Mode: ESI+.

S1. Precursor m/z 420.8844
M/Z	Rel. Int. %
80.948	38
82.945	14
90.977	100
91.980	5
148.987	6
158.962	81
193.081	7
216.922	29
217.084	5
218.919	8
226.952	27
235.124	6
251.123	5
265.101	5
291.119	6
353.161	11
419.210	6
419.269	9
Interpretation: Likely inorganic or metal-containing ion. Confidence 0.80. It comes off at 10.4 min.

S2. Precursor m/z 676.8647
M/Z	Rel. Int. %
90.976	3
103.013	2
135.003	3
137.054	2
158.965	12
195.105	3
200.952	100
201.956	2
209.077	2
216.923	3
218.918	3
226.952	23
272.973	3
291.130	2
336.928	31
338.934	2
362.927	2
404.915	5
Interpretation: Likely inorganic or metal-containing ion. Confidence 0.80. It comes off at 10.6 min.

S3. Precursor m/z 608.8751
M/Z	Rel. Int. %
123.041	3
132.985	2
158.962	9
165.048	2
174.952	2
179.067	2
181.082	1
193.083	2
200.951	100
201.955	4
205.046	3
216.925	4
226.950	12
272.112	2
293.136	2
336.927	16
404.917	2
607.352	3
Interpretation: Likely inorganic or metal-containing ion. Confidence 0.80. It comes off at 10.4 min.

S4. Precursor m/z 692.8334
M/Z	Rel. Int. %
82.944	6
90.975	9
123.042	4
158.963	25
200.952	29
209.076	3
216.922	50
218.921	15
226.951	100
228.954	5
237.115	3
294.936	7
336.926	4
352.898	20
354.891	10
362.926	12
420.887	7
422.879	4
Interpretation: Likely inorganic or metal-containing ion. Confidence 0.80. It comes off at 10.4 min.

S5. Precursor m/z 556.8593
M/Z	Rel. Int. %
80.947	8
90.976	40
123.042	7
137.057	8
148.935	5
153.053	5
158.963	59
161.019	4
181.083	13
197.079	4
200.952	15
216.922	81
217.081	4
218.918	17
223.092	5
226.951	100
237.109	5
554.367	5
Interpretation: Likely inorganic or metal-containing ion. Confidence 0.80. It comes off at 10.6 min.

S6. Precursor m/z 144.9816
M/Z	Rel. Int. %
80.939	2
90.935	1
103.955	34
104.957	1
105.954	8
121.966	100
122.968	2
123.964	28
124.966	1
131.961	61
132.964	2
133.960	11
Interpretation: Likely inorganic or metal-containing ion. Confidence 0.80. It comes off at 10.5 min.

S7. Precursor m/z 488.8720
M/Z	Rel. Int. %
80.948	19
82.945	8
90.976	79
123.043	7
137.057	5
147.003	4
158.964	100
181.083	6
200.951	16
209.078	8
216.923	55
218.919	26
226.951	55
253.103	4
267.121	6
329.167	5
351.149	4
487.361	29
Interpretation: Likely inorganic or metal-containing ion. Confidence 0.80. It comes off at 10.5 min.

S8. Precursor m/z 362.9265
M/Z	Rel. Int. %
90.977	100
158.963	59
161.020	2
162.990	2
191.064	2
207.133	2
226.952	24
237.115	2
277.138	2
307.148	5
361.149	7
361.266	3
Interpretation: Likely inorganic or metal-containing ion. Confidence 0.80. It comes off at 10.7 min.

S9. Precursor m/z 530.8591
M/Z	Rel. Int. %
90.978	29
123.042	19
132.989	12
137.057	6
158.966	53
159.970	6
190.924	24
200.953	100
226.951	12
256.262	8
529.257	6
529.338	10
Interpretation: Likely inorganic or metal-containing ion. Confidence 0.80. It comes off at 10.3 min.

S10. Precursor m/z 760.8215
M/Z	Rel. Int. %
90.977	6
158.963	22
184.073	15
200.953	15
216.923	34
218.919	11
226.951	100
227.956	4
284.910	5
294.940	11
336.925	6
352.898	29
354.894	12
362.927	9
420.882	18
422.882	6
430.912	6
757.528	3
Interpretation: Likely salt cluster ion: C10H10O20ClNa12+. Confidence 0.61. It comes off at 10.7 min.

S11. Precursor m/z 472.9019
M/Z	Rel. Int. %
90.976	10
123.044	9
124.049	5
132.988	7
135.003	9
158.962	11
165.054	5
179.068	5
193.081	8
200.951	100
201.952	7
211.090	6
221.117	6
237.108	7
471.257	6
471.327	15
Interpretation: Likely inorganic or metal-containing ion. Confidence 0.80. It comes off at 10.2 min.

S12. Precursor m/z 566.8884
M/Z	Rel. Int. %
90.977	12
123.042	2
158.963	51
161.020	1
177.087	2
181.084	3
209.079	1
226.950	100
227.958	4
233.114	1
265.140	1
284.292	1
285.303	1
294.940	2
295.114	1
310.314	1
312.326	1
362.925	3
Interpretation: Likely inorganic or metal-containing ion. Confidence 0.80. It comes off at 10.6 min.

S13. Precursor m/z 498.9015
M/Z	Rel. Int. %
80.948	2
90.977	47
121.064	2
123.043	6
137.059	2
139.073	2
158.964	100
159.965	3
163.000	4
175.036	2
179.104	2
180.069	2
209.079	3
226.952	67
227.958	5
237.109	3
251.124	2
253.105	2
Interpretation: Likely salt cluster ion: C7H7O14Na8+. Confidence 0.64. It comes off at 10.7 min.

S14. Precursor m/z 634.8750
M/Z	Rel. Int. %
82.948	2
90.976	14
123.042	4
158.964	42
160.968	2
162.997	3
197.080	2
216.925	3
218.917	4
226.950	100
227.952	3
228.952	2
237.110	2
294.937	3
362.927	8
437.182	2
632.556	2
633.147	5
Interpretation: Likely inorganic or metal-containing ion. Confidence 0.80. It comes off at 10.4 min.

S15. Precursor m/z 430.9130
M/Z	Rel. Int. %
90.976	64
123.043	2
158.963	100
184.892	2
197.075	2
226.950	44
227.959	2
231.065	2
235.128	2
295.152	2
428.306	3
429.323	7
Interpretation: Likely inorganic or metal-containing ion. Confidence 0.80. It comes off at 10.3 min.

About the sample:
Acquired on: maXis
Method: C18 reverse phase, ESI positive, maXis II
Run type: blank
Study: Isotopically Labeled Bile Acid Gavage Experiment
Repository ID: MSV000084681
